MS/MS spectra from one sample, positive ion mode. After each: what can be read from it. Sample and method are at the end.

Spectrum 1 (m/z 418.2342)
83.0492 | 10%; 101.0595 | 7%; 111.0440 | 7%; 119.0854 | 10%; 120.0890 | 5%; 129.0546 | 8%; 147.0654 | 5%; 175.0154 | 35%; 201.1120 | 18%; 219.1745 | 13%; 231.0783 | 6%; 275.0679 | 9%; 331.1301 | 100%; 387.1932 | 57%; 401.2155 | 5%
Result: Neutral losses: CH5N to 387.1932. Ranked ion formulas (unconfirmed): C20H37NO6P+ (score 0.84, explains 91%). Top candidate: [M+H]+ of C20H36NO6P. Under C20H37NO6P+: peaks explained: 387.1932 C19H32O6P+, 331.1301 C15H24O6P+, 275.0679 C11H16O6P+, 231.0783 C10H16O4P+, 219.1745 C15H23O+, 175.0154 C6H8O4P+, 129.0546 C6H9O3+, 119.0854 C9H11+, 111.0440 C6H7O2+, 101.0595 C5H9O2+, 83.0492 C5H7O+. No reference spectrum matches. Retention time: 10.4 min.

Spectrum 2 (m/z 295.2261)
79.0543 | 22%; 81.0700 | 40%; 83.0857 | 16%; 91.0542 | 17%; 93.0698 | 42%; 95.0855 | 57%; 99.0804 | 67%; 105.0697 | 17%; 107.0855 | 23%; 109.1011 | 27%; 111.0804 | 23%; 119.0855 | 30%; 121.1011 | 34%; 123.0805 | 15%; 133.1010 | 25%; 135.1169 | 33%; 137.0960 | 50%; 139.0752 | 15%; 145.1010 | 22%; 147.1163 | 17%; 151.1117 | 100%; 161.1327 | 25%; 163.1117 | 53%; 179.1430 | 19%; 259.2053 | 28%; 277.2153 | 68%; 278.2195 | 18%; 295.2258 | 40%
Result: C18H31O3+; most likely C18H30O3 as [M+H]+. No structure assigned. Likely class: Fatty Acyls. Confidence 0.93. Retention time: 10.4 min.
Peak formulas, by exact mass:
- m/z 79.0543 C6H7+
- m/z 81.0700 C6H9+
- m/z 83.0857 C6H11+
- m/z 91.0542 C7H7+
- m/z 93.0698 C7H9+
- m/z 95.0855 C7H11+
- m/z 99.0804 C6H11O+ (C12H20O2 lost)
- m/z 105.0697 C8H9+ (C10H22O3 lost)
- m/z 107.0855 C8H11+ (C10H20O3 lost)
- m/z 109.1011 C8H13+ (C10H18O3 lost)
- m/z 111.0804 C7H11O+ (C11H20O2 lost)
- m/z 119.0855 C9H11+ (C9H20O3 lost)
- m/z 121.1011 C9H13+ (C9H18O3 lost)
- m/z 123.0805 C8H11O+ (C10H20O2 lost)
- m/z 133.1010 C10H13+ (C8H18O3 lost)
- m/z 135.1169 C10H15+ (C8H16O3 lost)
- m/z 137.0960 C9H13O+ (C9H18O2 lost)
- m/z 139.0752 C8H11O2+ (C10H20O lost)
- m/z 145.1010 C11H13+ (C7H18O3 lost)
- m/z 147.1163 C11H15+ (C7H16O3 lost)
- m/z 151.1117 C10H15O+ (C8H16O2 lost)
- m/z 161.1327 C12H17+ (C6H14O3 lost)
- m/z 163.1117 C11H15O+ (C7H16O2 lost)
- m/z 179.1430 C12H19O+ (C6H12O2 lost)
- m/z 259.2053 C18H27O+ (2 H2O lost)
- m/z 277.2153 C18H29O2+ (H2O lost)
- m/z 295.2258 C18H31O3+ precursor

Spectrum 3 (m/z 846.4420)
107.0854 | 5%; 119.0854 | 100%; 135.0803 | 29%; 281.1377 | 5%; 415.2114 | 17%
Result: By mass alone: 119.0854 C9H11+, 107.0854 C8H11+. No formula scored well. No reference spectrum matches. Retention time: 10.5 min.

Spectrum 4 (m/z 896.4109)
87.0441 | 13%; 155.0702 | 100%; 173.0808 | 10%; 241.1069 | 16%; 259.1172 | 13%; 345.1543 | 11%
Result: [M+NH4]+ of C40H62O21, probably CC(O)CC(=O)OC(C)CC(=O)OC(C)CC(=O)OC(C)CC(=O)OC(C)CC(=O)OC(C)CC(=O)OC(C)CC(=O)OC(C)CC(=O)OC(C)CC(=O)OC(C)CC(=O)O. Likely class: Carboxylic acids and derivatives. Confidence 0.71. Retention time: 10.5 min.
Structure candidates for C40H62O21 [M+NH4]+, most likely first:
- CC(O)CC(=O)OC(C)CC(=O)OC(C)CC(=O)OC(C)CC(=O)OC(C)CC(=O)OC(C)CC(=O)OC(C)CC(=O)OC(C)CC(=O)OC(C)CC(=O)OC(C)CC(=O)O (0.71)
- not listed (0.29)
Peak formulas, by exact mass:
- m/z 87.0441 C4H7O2+
- m/z 155.0702 C8H11O3+
- m/z 173.0808 C8H13O4+
- m/z 241.1069 C12H17O5+
- m/z 259.1172 C12H19O6+
- m/z 345.1543 C16H25O8+

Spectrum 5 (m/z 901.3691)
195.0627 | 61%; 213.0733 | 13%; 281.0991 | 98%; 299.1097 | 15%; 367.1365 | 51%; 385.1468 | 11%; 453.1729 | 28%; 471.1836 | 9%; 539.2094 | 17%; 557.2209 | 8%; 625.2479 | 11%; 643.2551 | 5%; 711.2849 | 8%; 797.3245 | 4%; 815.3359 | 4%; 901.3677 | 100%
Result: [M+Na]+ of C40H62O21, probably CC(O)CC(=O)OC(C)CC(=O)OC(C)CC(=O)OC(C)CC(=O)OC(C)CC(=O)OC(C)CC(=O)OC(C)CC(=O)OC(C)CC(=O)OC(C)CC(=O)OC(C)CC(=O)O. Likely class: Carboxylic acids and derivatives. Confidence 0.77. Retention time: 10.5 min.
Structure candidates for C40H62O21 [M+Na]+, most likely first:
- CC(O)CC(=O)OC(C)CC(=O)OC(C)CC(=O)OC(C)CC(=O)OC(C)CC(=O)OC(C)CC(=O)OC(C)CC(=O)OC(C)CC(=O)OC(C)CC(=O)OC(C)CC(=O)O (0.77)
- not listed (0.23)
Peak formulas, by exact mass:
- m/z 195.0627 C8H12NaO4+
- m/z 213.0733 C8H14NaO5+
- m/z 281.0991 C12H18NaO6+
- m/z 299.1097 C12H20NaO7+
- m/z 643.2551 C28H44NaO15+
- m/z 901.3677 C40H62NaO21+ precursor

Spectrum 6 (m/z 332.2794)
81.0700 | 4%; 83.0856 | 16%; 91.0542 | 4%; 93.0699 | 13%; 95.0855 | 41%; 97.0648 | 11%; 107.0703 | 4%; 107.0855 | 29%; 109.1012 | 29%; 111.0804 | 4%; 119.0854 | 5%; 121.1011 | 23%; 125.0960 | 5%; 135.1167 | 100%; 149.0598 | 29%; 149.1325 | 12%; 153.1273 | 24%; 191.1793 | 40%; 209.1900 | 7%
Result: C18H38NO4+; most likely C18H34O4 as [M+NH4]+. No structure assigned. Confidence 0.89. Retention time: 10.5 min.
Structure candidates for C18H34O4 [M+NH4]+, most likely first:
- CC(C)CC(C)(C#CC(C)(CC(C)C)OCCO)OCCO (0.29)
- not listed (0.71)
Peak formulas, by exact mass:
- m/z 81.0700 C6H9+
- m/z 83.0856 C6H11+
- m/z 91.0542 C7H7+
- m/z 93.0699 C7H9+
- m/z 95.0855 C7H11+
- m/z 97.0648 C6H9O+
- m/z 107.0703 C4H11O3+
- m/z 107.0855 C8H11+
- m/z 109.1012 C8H13+
- m/z 111.0804 C7H11O+
- m/z 119.0854 C9H11+
- m/z 121.1011 C9H13+
- m/z 125.0960 C8H13O+
- m/z 135.1167 C10H15+ (C8H23NO4 lost)
- m/z 149.1325 C11H17+ (C7H21NO4 lost)
- m/z 153.1273 C10H17O+ (C8H21NO3 lost)

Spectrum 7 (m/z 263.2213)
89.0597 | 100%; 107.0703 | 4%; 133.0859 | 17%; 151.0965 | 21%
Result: [M+H]+ of C14H30O4, probably 2-[2-(2-octoxyethoxy)ethoxy]ethanol, CCCCCCCCOCCOCCOCCO. Likely class: Organooxygen compounds. Confidence 0.77. Retention time: 10.6 min.
Structure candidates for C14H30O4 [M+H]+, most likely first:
- 2-[2-(2-octoxyethoxy)ethoxy]ethanol, CCCCCCCCOCCOCCOCCO (0.77)
- 2-[2-[2-(2-ethylhexoxy)ethoxy]ethoxy]ethanol, CCCCC(CC)COCCOCCOCCO (0.03)
- not listed (0.20)
Peak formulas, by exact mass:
- m/z 107.0703 C4H11O3+ (piece *OCCOCCO)
- m/z 151.0965 C6H15O4+ (piece *OCCOCCOCCO)

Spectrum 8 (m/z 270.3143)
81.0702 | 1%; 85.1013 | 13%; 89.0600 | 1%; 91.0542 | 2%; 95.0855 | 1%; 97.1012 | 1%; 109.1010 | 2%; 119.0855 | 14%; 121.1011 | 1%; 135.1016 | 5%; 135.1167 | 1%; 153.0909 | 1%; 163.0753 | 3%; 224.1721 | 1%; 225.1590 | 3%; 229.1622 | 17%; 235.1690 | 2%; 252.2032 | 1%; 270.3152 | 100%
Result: Best ion formula, uncertain: C18H40N+. This scan alone may not settle the call. Retention time: 10.6 min.

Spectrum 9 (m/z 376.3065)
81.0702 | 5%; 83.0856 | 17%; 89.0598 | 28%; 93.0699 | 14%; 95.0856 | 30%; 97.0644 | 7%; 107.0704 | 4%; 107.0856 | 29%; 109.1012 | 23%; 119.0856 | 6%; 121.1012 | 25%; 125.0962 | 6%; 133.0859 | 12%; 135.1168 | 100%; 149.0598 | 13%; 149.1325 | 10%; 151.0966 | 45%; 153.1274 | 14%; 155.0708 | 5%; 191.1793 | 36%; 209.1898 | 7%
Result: C20H42NO5+; most likely C20H38O5 as [M+NH4]+. No structure assigned. Confidence 0.89. Retention time: 10.6 min.
Peak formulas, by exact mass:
- m/z 81.0702 C6H9+
- m/z 83.0856 C6H11+
- m/z 93.0699 C7H9+
- m/z 95.0856 C7H11+
- m/z 97.0644 C6H9O+
- m/z 107.0704 C4H11O3+
- m/z 107.0856 C8H11+
- m/z 109.1012 C8H13+
- m/z 119.0856 C9H11+
- m/z 121.1012 C9H13+
- m/z 125.0962 C8H13O+
- m/z 135.1168 C10H15+
- m/z 149.0598 C9H9O2+
- m/z 149.1325 C11H17+
- m/z 151.0966 C6H15O4+
- m/z 153.1274 C10H17O+
- m/z 155.0708 C8H11O3+
- m/z 191.1793 C14H23+ (C6H19NO5 lost)

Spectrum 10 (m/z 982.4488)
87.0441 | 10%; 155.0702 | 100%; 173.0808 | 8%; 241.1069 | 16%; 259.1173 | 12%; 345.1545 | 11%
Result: C44H72NO23+; most likely C44H68O23 as [M+NH4]+. No structure assigned. Confidence 0.87. Retention time: 10.7 min.
Structure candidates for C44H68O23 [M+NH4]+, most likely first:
- CC(O)CC(=O)OC(C)CC(=O)OC(C)CC(=O)OC(C)CC(=O)OC(C)CC(=O)OC(C)CC(=O)OC(C)CC(=O)OC(C)CC(=O)OC(C)CC(=O)OC(C)CC(=O)OC(C)CC(=O)O (in silico) (0.20)
- not listed (0.80)
Peak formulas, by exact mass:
- m/z 87.0441 C4H7O2+
- m/z 155.0702 C8H11O3+
- m/z 173.0808 C8H13O4+
- m/z 241.1069 C12H17O5+
- m/z 259.1173 C12H19O6+
- m/z 345.1545 C16H25O8+

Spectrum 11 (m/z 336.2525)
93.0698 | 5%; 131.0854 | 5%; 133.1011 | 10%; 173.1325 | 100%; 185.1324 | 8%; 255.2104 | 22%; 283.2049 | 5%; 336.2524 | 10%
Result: Best ion formula, uncertain: C18H35NNaO3+. Another ion of the same compound would help confirm this. Confidence 0.54. Retention time: 10.7 min.
Peak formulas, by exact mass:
- m/z 93.0698 C7H9+
- m/z 131.0854 C10H11+
- m/z 133.1011 C10H13+
- m/z 173.1325 C13H17+ (C5H18NNaO3 lost)
- m/z 336.2524 C18H35NNaO3+ precursor

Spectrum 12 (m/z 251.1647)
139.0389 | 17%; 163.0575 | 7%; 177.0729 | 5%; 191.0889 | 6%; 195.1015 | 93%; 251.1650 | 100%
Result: [M+H]+ of C15H22O3; best candidate, uncertain: 3,5-Di-Tert-Butyl-4-Hydroxybenzoic Acid, CC(C)(C)c1cc(C(=O)O)cc(C(C)(C)C)c1O. Likely class: Benzene and substituted derivatives. Confidence 0.56. Retention time: 10.8 min.
Structure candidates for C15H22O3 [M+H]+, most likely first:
- 3,5-Di-Tert-Butyl-4-Hydroxybenzoic Acid, CC(C)(C)c1cc(C(=O)O)cc(C(C)(C)C)c1O (0.56)
- not listed (0.44)
Peak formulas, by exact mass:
- m/z 139.0389 C7H7O3+ (C8H16 lost)
- m/z 195.1015 C11H15O3+ (C4H8 lost)
- m/z 251.1650 C15H23O3+ precursor

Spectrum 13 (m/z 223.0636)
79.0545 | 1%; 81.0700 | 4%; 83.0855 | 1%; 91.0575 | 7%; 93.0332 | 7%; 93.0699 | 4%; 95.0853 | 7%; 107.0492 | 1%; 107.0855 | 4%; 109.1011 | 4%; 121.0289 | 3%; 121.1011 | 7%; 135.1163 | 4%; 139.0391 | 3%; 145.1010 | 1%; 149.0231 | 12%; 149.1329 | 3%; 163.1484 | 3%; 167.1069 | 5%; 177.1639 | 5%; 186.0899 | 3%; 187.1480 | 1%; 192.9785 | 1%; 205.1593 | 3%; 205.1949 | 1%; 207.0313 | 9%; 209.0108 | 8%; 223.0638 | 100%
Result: By mass alone: 107.0855 C8H11+, 95.0853 C7H11+, 93.0699 C7H9+, 83.0855 C6H11+, 81.0700 C6H9+, 79.0545 C6H7+. No formula scored well. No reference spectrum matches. Retention time: 10.9 min.

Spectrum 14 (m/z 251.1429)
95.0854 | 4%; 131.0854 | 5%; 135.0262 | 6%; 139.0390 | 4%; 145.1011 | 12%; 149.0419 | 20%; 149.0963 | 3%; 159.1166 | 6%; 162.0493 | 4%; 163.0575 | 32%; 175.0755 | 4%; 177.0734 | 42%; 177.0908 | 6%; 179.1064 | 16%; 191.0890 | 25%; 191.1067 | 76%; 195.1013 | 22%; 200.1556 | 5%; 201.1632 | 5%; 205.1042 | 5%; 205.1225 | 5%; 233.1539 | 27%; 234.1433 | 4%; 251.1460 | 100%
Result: By mass alone: 159.1166 C12H15+, 145.1011 C11H13+, 131.0854 C10H11+. No formula scored well. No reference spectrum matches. Retention time: 10.9 min.

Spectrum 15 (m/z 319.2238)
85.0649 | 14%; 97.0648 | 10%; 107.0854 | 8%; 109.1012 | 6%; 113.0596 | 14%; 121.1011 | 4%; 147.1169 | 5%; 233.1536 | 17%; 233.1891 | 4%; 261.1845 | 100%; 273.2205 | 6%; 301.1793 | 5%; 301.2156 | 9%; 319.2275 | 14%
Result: Best ion formula, uncertain: C18H32NaO3+. Retention time: 10.9 min.

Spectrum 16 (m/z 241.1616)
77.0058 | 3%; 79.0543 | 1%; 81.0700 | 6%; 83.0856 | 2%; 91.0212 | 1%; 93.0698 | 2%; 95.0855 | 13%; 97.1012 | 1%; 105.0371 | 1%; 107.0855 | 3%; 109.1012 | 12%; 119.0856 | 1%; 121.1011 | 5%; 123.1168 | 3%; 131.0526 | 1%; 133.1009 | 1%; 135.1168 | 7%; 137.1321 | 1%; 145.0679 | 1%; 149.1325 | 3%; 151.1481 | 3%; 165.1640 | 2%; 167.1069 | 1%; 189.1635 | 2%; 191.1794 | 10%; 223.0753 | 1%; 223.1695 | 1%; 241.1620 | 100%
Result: C14H25OS+; most likely C14H24OS as [M+H]+. No structure assigned. Confidence 0.88. Retention time: 10.9 min.
Peak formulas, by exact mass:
- m/z 77.0058 C2H5OS+ (C12H20 lost)
- m/z 79.0543 C6H7+ (C8H18OS lost)
- m/z 81.0700 C6H9+ (C8H16OS lost)
- m/z 83.0856 C6H11+ (C8H14OS lost)
- m/z 91.0212 C3H7OS+ (C11H18 lost)
- m/z 93.0698 C7H9+ (C7H16OS lost)
- m/z 95.0855 C7H11+ (C7H14OS lost)
- m/z 97.1012 C7H13+ (C7H12OS lost)
- m/z 105.0371 C4H9OS+ (C10H16 lost)
- m/z 107.0855 C8H11+ (C6H14OS lost)
- m/z 109.1012 C8H13+ (C6H12OS lost)
- m/z 119.0856 C9H11+ (C5H14OS lost)
- m/z 121.1011 C9H13+ (C5H12OS lost)
- m/z 123.1168 C9H15+ (C5H10OS lost)
- m/z 131.0526 C6H11OS+ (C8H14 lost)
- m/z 133.1009 C10H13+ (C4H12OS lost)
- m/z 135.1168 C10H15+ (C4H10OS lost)
- m/z 137.1321 C10H17+ (C4H8OS lost)
- m/z 145.0679 C7H13OS+ (C7H12 lost)
- m/z 149.1325 C11H17+ (C3H8OS lost)
- m/z 151.1481 C11H19+ (C3H6OS lost)
- m/z 165.1640 C12H21+ (C2H4OS lost)
- m/z 189.1635 C14H21+ (H4OS lost)
- m/z 191.1794 C14H23+ (H2OS lost)
- m/z 241.1620 C14H25OS+ precursor

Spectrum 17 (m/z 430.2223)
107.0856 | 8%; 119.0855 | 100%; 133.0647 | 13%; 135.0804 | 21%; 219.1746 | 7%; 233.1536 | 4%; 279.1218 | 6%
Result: C24H32NO6+; most likely C24H28O6 as [M+NH4]+. No structure assigned. Confidence 0.82. Retention time: 11.0 min.
Peak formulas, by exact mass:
- m/z 107.0856 C8H11+
- m/z 119.0855 C9H11+
- m/z 133.0647 C9H9O+
- m/z 135.0804 C9H11O+
- m/z 219.1746 C15H23O+
- m/z 233.1536 C15H21O2+ (C9H11NO4 lost)
- m/z 279.1218 C15H19O5+ (C9H13NO lost)

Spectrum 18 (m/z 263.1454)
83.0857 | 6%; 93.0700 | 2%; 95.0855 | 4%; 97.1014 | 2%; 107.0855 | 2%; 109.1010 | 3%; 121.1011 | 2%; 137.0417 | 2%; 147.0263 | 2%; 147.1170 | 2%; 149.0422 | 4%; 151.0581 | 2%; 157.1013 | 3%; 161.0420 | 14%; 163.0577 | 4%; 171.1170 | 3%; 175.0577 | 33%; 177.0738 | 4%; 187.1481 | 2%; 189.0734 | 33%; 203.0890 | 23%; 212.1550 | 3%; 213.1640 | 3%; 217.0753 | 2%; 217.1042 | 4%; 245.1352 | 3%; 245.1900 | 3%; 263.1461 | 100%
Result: C16H23OS+; most likely C16H22OS as [M+H]+. No structure assigned. Confidence 0.81. Retention time: 11.0 min.
Structure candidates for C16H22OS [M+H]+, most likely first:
- CC1(C)CCCC2(C)c3ccccc3S(=O)CC12 (in silico) (0.11)
- not listed (0.89)
Peak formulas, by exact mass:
- m/z 83.0857 C6H11+ (C10H12OS lost)
- m/z 93.0700 C7H9+ (C9H14OS lost)
- m/z 95.0855 C7H11+ (C9H12OS lost)
- m/z 97.1014 C7H13+ (C9H10OS lost)
- m/z 107.0855 C8H11+ (C8H12OS lost)
- m/z 109.1010 C8H13+ (C8H10OS lost)
- m/z 121.1011 C9H13+ (C7H10OS lost)
- m/z 137.0417 C8H9S+ (C8H14O lost)
- m/z 147.0263 C9H7S+ (C7H16O lost)
- m/z 147.1170 C11H15+ (C5H8OS lost)
- m/z 149.0422 C9H9S+ (C7H14O lost)
- m/z 151.0581 C9H11S+ (C7H12O lost)
- m/z 157.1013 C12H13+ (C4H10OS lost)
- m/z 161.0420 C10H9S+ (C6H14O lost)
- m/z 163.0577 C10H11S+ (C6H12O lost)
- m/z 171.1170 C13H15+ (C3H8OS lost)
- m/z 175.0577 C11H11S+ (C5H12O lost)
- m/z 177.0738 C11H13S+ (C5H10O lost)
- m/z 187.1481 C14H19+ (C2H4OS lost)
- m/z 189.0734 C12H13S+ (C4H10O lost)
- m/z 203.0890 C13H15S+ (C3H8O lost)
- m/z 213.1640 C16H21+ (H2OS lost)
- m/z 217.1042 C14H17S+ (C2H6O lost)
- m/z 245.1352 C16H21S+ (H2O lost)
- m/z 263.1461 C16H23OS+ precursor

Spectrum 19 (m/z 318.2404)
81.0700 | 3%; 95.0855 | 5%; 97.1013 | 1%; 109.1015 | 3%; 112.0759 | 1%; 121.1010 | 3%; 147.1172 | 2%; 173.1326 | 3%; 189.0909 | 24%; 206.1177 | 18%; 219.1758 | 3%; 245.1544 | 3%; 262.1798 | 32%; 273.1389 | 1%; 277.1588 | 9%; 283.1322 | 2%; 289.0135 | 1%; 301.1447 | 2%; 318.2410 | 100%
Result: By mass alone: 121.1010 C9H13+, 109.1015 C8H13+, 95.0855 C7H11+, 81.0700 C6H9+. No formula scored well. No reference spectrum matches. Retention time: 11.0 min.
